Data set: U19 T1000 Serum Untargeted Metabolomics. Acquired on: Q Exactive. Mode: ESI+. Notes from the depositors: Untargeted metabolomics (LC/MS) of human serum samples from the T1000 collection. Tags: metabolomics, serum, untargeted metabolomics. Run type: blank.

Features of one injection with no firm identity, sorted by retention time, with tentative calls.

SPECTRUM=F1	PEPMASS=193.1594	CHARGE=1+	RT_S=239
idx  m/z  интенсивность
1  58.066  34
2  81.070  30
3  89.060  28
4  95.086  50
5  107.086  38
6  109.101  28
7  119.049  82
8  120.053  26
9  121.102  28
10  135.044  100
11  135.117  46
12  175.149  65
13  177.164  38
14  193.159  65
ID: The ion is C13H21O+. Possibly formed in the source. Confidence 1.00.
Peak formulas, by exact mass: 193.159 C13H21O+ precursor; 175.149 C13H19+ loss of H2O; 135.117 C10H15+ loss of C3H6O; 121.102 C9H13+ loss of C4H8O; 109.101 C8H13+ loss of C5H8O; 107.086 C8H11+ loss of C5H10O; 95.086 C7H11+ loss of C6H10O; 81.070 C6H9+

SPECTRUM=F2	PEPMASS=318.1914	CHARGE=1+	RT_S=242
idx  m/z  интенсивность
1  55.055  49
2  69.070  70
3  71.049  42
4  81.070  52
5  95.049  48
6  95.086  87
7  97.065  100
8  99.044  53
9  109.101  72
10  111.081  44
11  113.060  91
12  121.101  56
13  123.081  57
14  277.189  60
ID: Ion formula probably C15H28NO6+. Confidence 0.69.
Peak formulas, by exact mass: 121.101 C9H13+; 113.060 C6H9O2+; 111.081 C7H11O+; 109.101 C8H13+; 99.044 C5H7O2+; 97.065 C6H9O+; 95.086 C7H11+; 95.049 C6H7O+; 81.070 C6H9+; 71.049 C4H7O+; 69.070 C5H9+; 55.055 C4H7+

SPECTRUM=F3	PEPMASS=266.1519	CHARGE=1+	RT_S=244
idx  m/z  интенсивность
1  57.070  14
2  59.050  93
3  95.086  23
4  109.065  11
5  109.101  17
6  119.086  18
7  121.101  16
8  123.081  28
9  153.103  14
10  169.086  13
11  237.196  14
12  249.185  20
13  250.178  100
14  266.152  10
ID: The ion is C13H25KNO2+. This ion alone may not settle the call. Confidence 0.96.
Peak formulas, by exact mass: 266.152 C13H25KNO2+ precursor; 121.101 C9H13+; 119.086 C9H11+; 109.101 C8H13+; 109.065 C7H9O+; 95.086 C7H11+; 59.050 C3H7O+; 57.070 C4H9+

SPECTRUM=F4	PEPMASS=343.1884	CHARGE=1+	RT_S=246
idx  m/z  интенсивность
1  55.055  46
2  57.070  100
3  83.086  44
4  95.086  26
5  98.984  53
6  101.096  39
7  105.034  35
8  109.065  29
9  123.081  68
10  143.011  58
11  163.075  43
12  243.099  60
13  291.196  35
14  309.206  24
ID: Tentatively bis(2-butoxyethyl) 2-hydroxyethyl phosphate, CCCCOCCOP(=O)(OCCO)OCCOCCCC or a related isomer (C14H31O7P, [M+H]+). Confidence 0.52.
Peak formulas, by exact mass: 243.099 C8H20O6P+; 163.075 C10H11O2+; 143.011 C2H8O5P+; 109.065 C7H9O+; 105.034 C7H5O+; 101.096 C6H13O+; 98.984 H4O4P+; 95.086 C7H11+; 83.086 C6H11+; 57.070 C4H9+; 55.055 C4H7+
Possible structures for C14H31O7P [M+H]+ (probability): bis(2-butoxyethyl) 2-hydroxyethyl phosphate, CCCCOCCOP(=O)(OCCO)OCCOCCCC, p=0.27; CCCCOCCOCCOP(=O)(O)OCCOCCCC (in silico), p=0.05; not listed, p=0.68

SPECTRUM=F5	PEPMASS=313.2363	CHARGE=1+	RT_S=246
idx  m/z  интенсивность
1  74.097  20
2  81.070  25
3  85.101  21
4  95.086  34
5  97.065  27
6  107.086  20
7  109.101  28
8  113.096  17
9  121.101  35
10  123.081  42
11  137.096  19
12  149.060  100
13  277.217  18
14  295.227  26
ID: Precursor loses H2O to 295.227. Low-mass fragments fit 137.096 C9H13O+, 121.101 C9H13+, 113.096 C7H13O+, 109.101 C8H13+, 107.086 C8H11+, 97.065 C6H9O+, 95.086 C7H11+, 85.101 C6H13+, 81.070 C6H9+, 74.097 C4H12N+.

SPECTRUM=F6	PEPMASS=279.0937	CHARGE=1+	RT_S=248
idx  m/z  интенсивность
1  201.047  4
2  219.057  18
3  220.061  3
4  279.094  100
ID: Ion formula probably C18H16OP+.

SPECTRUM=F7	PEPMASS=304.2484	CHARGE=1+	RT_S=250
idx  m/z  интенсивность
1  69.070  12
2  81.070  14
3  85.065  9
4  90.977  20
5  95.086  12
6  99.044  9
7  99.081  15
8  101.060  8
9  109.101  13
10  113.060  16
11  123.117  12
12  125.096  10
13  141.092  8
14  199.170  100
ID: Ion formula probably C16H34NO4+. This ion alone may not settle the call. Confidence 0.86.
Peak formulas, by exact mass: 199.170 C12H23O2+; 141.092 C8H13O2+; 125.096 C8H13O+; 123.117 C9H15+; 113.060 C6H9O2+; 109.101 C8H13+; 101.060 C5H9O2+; 99.081 C6H11O+; 99.044 C5H7O2+; 95.086 C7H11+; 85.065 C5H9O+; 81.070 C6H9+; 69.070 C5H9+

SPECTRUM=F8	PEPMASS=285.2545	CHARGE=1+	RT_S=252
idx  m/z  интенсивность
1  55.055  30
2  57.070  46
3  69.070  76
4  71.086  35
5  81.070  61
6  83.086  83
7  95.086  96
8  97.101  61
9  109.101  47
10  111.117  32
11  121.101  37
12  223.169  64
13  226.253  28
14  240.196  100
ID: Formula candidates: C16H33N2O2+ 0.45. Precursor loses C2H7N to 240.196. Low-mass fragments fit 121.101 C9H13+, 111.117 C8H15+, 109.101 C8H13+, 97.101 C7H13+, 95.086 C7H11+, 83.086 C6H11+, 81.070 C6H9+, 71.086 C5H11+, 69.070 C5H9+, 57.070 C4H9+, 55.055 C4H7+.

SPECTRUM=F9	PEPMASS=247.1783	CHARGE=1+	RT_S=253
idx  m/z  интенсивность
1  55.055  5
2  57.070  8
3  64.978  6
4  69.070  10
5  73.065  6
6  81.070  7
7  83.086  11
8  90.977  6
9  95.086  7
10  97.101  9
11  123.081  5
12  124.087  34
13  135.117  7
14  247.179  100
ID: Likely formula C13H24N2O ([M+Na]+, ion C13H24N2NaO+). This ion alone may not settle the call. Confidence 0.79.
Peak formulas, by exact mass: 247.179 C13H24N2NaO+ precursor; 135.117 C10H15+; 97.101 C7H13+; 95.086 C7H11+; 83.086 C6H11+; 81.070 C6H9+; 73.065 C4H9O+; 69.070 C5H9+; 57.070 C4H9+; 55.055 C4H7+

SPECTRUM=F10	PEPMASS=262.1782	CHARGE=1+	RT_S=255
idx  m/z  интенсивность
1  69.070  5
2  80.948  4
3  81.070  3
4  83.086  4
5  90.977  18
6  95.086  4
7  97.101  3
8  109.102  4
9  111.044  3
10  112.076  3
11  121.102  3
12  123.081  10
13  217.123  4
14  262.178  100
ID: Reads as inorganic or metal-containing ion. This scan alone may not settle the call. Confidence 0.78.

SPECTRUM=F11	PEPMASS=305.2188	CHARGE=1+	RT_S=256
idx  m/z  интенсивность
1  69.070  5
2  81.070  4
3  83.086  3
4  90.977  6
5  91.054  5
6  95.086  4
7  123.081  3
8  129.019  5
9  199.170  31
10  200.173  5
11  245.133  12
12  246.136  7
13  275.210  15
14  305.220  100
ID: Low-mass fragments fit 95.086 C7H11+, 91.054 C7H7+, 83.086 C6H11+, 81.070 C6H9+, 69.070 C5H9+. Often a marker: 91.054 (benzyl or tropylium); isomers are possible.

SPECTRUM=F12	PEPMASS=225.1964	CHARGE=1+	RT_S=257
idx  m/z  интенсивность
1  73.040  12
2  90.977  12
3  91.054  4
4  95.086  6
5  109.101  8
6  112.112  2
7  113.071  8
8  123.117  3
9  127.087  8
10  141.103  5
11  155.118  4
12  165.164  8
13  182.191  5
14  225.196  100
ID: Likely formula C13H24N2O ([M+H]+, ion C13H25N2O+). This scan alone may not settle the call. Confidence 0.82.
Peak formulas, by exact mass: 225.196 C13H25N2O+ precursor; 182.191 C12H24N+ loss of HNCO; 165.164 C12H21+ loss of CH4N2O; 155.118 C8H15N2O+ loss of C5H10; 141.103 C7H13N2O+ loss of C6H12; 127.087 C6H11N2O+ loss of C7H14; 123.117 C9H15+; 113.071 C5H9N2O+; 112.112 C7H14N+; 109.101 C8H13+; 95.086 C7H11+; 91.054 C7H7+; 73.040 C2H5N2O+

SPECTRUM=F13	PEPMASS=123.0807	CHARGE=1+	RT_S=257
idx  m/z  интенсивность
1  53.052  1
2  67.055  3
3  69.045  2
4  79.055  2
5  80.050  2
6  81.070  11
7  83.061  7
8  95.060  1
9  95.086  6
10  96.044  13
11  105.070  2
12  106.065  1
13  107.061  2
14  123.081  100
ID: Likely formula C8H10O ([M+H]+, ion C8H11O+).

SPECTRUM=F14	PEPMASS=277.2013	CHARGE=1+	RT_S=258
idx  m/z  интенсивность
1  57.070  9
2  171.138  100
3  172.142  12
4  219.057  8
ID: [M+H]+ of C14H28O5; best candidate, uncertain: 2-[2-(2-hydroxyethoxy)ethoxy]ethyl octanoate, CCCCCCCC(=O)OCCOCCOCCO. Confidence 0.63.
Peak formulas, by exact mass: 171.138 C10H19O2+; 57.070 C4H9+
Possible structures for C14H28O5 [M+H]+ (probability): 2-[2-(2-hydroxyethoxy)ethoxy]ethyl octanoate, CCCCCCCC(=O)OCCOCCOCCO, p=0.63; not listed, p=0.37

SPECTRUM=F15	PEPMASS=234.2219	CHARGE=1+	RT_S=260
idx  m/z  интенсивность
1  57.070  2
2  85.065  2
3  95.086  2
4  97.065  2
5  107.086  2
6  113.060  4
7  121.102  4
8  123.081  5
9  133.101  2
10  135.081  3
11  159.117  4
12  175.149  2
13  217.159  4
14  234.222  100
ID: Ion formula probably C16H28N+.

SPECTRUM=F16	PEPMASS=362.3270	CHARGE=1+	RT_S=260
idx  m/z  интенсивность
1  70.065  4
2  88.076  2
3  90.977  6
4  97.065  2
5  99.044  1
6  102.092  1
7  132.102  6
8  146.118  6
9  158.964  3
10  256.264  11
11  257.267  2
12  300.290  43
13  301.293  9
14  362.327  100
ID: Tentatively CCCCCCCCCCCCN(CCOCCO)CCOCCO or a related isomer (C20H43NO4, [M+H]+). Confidence 0.54.
Peak formulas, by exact mass: 362.327 C20H44NO4+ precursor; 300.290 C18H38NO2+ loss of C2H6O2; 256.264 C16H34NO+; 146.118 C7H16NO2+; 132.102 C6H14NO2+; 97.065 C6H9O+; 88.076 C4H10NO+; 70.065 C4H8N+
Possible structures for C20H43NO4 [M+H]+ (probability): CCCCCCCCCCCCN(CCOCCO)CCOCCO, p=0.54; not listed, p=0.46

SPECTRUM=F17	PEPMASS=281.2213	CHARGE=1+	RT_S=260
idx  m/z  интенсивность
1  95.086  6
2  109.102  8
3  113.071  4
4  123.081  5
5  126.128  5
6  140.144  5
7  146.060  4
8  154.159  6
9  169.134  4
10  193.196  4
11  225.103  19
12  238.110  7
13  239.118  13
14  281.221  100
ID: Low-mass fragments fit 169.134 C9H17N2O+, 154.159 C10H20N+, 140.144 C9H18N+, 126.128 C8H16N+, 113.071 C5H9N2O+, 109.102 C8H13+, 95.086 C7H11+.

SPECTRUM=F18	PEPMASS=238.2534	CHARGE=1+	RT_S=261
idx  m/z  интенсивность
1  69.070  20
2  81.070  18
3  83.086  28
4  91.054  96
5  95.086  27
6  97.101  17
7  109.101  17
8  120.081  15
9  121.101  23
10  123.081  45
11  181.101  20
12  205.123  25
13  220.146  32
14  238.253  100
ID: Ion formula probably C16H32N+. This ion alone may not settle the call.

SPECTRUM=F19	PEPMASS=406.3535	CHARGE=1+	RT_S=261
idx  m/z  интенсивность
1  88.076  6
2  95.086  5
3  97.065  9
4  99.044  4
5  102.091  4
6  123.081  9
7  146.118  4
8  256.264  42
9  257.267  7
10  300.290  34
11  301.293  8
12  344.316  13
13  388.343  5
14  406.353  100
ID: Ion formula probably C22H48NO5+. Confidence 0.79.
Peak formulas, by exact mass: 406.353 C22H48NO5+ precursor; 388.343 C22H46NO4+ loss of H2O; 344.316 C20H42NO3+ loss of C2H6O2; 300.290 C18H38NO2+; 256.264 C16H34NO+; 146.118 C7H16NO2+; 102.091 C5H12NO+; 99.044 C5H7O2+; 97.065 C6H9O+; 95.086 C7H11+; 88.076 C4H10NO+

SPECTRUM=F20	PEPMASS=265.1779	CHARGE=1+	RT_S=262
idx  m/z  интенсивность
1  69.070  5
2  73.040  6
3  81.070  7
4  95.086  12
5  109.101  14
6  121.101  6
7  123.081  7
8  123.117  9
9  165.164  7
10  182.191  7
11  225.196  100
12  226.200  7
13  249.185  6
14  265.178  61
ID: Ion formula probably C14H26NaO3+. The call may need more than this one scan. Some main peaks are unassigned, so the spectrum may be mixed.

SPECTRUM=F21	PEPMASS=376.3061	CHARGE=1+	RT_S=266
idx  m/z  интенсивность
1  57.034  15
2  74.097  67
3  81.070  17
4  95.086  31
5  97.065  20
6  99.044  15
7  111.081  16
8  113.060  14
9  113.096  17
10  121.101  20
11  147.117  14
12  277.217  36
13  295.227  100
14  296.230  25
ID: Ion formula probably C20H42NO5+. Confidence 0.65.
Peak formulas, by exact mass: 295.227 C18H31O3+ loss of C2H11NO2; 277.217 C18H29O2+ loss of C2H13NO3; 147.117 C11H15+; 121.101 C9H13+; 113.096 C7H13O+; 113.060 C6H9O2+; 111.081 C7H11O+; 99.044 C5H7O2+; 97.065 C6H9O+; 95.086 C7H11+; 81.070 C6H9+; 57.034 C3H5O+

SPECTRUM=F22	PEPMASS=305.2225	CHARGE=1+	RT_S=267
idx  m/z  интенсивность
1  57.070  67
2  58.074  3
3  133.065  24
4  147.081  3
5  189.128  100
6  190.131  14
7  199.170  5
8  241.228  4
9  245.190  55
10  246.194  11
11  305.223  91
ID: Likely formula C18H28N2O2 ([M+H]+, ion C18H29N2O2+). Confidence 0.77.
Peak formulas, by exact mass: 305.223 C18H29N2O2+ precursor; 245.190 C17H25O+ loss of CH4N2O; 199.170 C12H23O2+; 189.128 C13H17O+; 133.065 C9H9O+; 57.070 C4H9+

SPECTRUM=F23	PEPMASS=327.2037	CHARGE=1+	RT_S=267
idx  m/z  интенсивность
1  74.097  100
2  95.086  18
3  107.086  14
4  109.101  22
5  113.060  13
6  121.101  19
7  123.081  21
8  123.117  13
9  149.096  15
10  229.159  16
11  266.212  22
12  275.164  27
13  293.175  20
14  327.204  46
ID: Ion formula probably C18H28N2NaO2+. This ion alone may not settle the call. Confidence 0.77.
Peak formulas, by exact mass: 327.204 C18H28N2NaO2+ precursor; 229.159 C16H21O+ loss of C2H7N2NaO; 149.096 C10H13O+; 123.117 C9H15+; 121.101 C9H13+; 113.060 C6H9O2+; 109.101 C8H13+; 107.086 C8H11+; 95.086 C7H11+; 74.097 C4H12N+

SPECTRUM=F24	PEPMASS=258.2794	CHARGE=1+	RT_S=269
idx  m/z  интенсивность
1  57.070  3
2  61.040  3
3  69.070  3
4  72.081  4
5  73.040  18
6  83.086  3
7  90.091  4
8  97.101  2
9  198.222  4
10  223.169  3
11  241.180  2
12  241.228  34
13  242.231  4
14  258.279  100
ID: Ion formula probably C16H36NO+. This scan alone may not settle the call.

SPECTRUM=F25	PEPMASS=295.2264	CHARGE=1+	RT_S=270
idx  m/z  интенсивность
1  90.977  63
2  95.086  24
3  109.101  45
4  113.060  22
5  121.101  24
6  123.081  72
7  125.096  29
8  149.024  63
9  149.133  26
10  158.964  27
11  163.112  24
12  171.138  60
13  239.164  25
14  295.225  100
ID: Precursor loses C4H8 to 239.164. Low-mass fragments fit 171.138 C10H19O2+, 163.112 C11H15O+, 149.133 C11H17+, 125.096 C8H13O+, 121.101 C9H13+, 113.060 C6H9O2+, 109.101 C8H13+, 95.086 C7H11+.

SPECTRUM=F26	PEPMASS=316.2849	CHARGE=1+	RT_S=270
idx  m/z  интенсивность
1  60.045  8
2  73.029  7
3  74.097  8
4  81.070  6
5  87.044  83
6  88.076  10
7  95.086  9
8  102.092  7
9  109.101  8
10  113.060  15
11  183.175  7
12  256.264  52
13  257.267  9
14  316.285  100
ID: Ion formula probably C18H38NO3+. This scan alone may not settle the call. Confidence 0.84.
Peak formulas, by exact mass: 316.285 C18H38NO3+ precursor; 256.264 C16H34NO+ loss of C2H4O2; 183.175 C12H23O+; 113.060 C6H9O2+; 109.101 C8H13+; 102.092 C5H12NO+; 95.086 C7H11+; 88.076 C4H10NO+; 87.044 C4H7O2+; 81.070 C6H9+; 74.097 C4H12N+; 73.029 C3H5O2+; 60.045 C2H6NO+
Possible structures for C18H37NO3 [M+H]+ (probability): 2-[dodecyl(2-hydroxyethyl)amino]ethyl acetate, CCCCCCCCCCCCN(CCO)CCOC(C)=O, p=0.41; not listed, p=0.59

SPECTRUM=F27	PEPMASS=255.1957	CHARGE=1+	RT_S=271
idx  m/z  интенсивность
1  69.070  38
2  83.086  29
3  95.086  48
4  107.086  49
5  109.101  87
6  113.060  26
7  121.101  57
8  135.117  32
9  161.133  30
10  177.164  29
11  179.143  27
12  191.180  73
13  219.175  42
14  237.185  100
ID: Likely formula C15H26O3 ([M+H]+, ion C15H27O3+). Confidence 0.87.
Peak formulas, by exact mass: 237.185 C15H25O2+ loss of H2O; 219.175 C15H23O+ loss of 2 H2O; 191.180 C14H23+ loss of CH2O2 + H2O; 179.143 C12H19O+ loss of C3H8O2; 177.164 C13H21+ loss of C2H6O3; 161.133 C12H17+ loss of C3H10O3; 135.117 C10H15+; 121.101 C9H13+; 113.060 C6H9O2+; 109.101 C8H13+; 107.086 C8H11+; 95.086 C7H11+; 83.086 C6H11+; 69.070 C5H9+

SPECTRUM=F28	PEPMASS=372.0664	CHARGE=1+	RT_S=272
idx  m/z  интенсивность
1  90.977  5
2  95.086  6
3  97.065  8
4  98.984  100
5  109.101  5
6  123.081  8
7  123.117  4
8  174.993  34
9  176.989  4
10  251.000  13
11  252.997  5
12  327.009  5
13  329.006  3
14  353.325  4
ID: Reads as inorganic or metal-containing ion. This scan alone may not settle the call. Confidence 0.78.

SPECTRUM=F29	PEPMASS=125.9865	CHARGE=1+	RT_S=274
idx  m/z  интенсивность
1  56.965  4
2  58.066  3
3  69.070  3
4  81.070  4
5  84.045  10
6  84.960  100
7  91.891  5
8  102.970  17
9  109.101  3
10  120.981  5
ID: Reads as calcium adduct ion (CaC3H4NO2+). Confidence 0.65.
